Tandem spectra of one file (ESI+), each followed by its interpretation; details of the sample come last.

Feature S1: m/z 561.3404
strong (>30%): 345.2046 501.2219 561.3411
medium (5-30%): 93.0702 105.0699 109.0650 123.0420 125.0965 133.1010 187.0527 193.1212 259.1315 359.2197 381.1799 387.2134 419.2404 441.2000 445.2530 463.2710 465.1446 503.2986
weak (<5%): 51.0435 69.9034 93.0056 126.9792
C30H50NaO8+; most likely C30H50O8 as [M+Na]+. No structure assigned. tR 288 s.
Peak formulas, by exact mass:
  93.0702 = C7H9+
  105.0699 = C8H9+
  109.0650 = C7H9O+
  123.0420 = C5H8NaO2+
  125.0965 = C8H13O+
  133.1010 = C10H13+
  193.1212 = C10H18NaO2+
  259.1315 = C14H20NaO3+
  345.2046 = C19H30NaO4+
  359.2197 = C20H32NaO4+
  387.2134 = C21H32NaO5+
  419.2404 = C22H36NaO6+
  463.2710 = C26H39O7+ loss of C4H11NaO
  503.2986 = C27H44NaO7+ loss of C3H6O
  561.3411 = C30H50NaO8+ (precursor)

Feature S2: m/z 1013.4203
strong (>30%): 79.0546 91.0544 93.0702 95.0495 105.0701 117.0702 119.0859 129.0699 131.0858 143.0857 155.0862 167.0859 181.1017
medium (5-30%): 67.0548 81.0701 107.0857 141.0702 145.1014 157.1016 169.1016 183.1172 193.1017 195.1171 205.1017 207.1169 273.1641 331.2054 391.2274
Small ions: 169.1016 C13H13+, 157.1016 C12H13+, 155.0862 C12H11+, 145.1014 C11H13+, 143.0857 C11H11+, 141.0702 C11H9+, 131.0858 C10H11+, 129.0699 C10H9+, 119.0859 C9H11+, 117.0702 C9H9+, 107.0857 C8H11+, 105.0701 C8H9+, 95.0495 C6H7O+, 93.0702 C7H9+, 91.0544 C7H7+, 81.0701 C6H9+, 79.0546 C6H7+, 67.0548 C5H7+. Formula: undetermined. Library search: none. tR 289 s.

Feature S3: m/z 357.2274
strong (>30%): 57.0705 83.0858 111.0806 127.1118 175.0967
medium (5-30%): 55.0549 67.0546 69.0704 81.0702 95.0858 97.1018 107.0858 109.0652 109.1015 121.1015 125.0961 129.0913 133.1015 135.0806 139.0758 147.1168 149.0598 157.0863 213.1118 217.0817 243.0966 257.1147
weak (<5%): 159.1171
Best ion formula, uncertain: C19H33O6+. tR 287 s.
Peak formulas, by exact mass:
  55.0549 = C4H7+
  57.0705 = C4H9+
  67.0546 = C5H7+
  69.0704 = C5H9+
  81.0702 = C6H9+
  83.0858 = C6H11+
  95.0858 = C7H11+
  97.1018 = C7H13+
  107.0858 = C8H11+
  109.0652 = C7H9O+
  109.1015 = C8H13+
  111.0806 = C7H11O+
  121.1015 = C9H13+
  125.0961 = C8H13O+
  127.1118 = C8H15O+
  129.0913 = C7H13O2+
  133.1015 = C10H13+
  135.0806 = C9H11O+
  139.0758 = C8H11O2+
  147.1168 = C11H15+
  149.0598 = C9H9O2+
  157.0863 = C8H13O3+
  159.1171 = C12H15+
  175.0967 = C8H15O4+
  213.1118 = C11H17O4+

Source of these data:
Species: Homo sapiens
Mass spectrometer: Q Exactive
Sample metadata: method: C18 reverse phase, positive ESI, Q Exactive; time: day 10; treatment: bacteriophage therapy with antibiotics; extract: methanol-water (4:1); clinical group: Staphylococcus aureus device infection; material: saliva swab
Study: Bacteriophage
Accession: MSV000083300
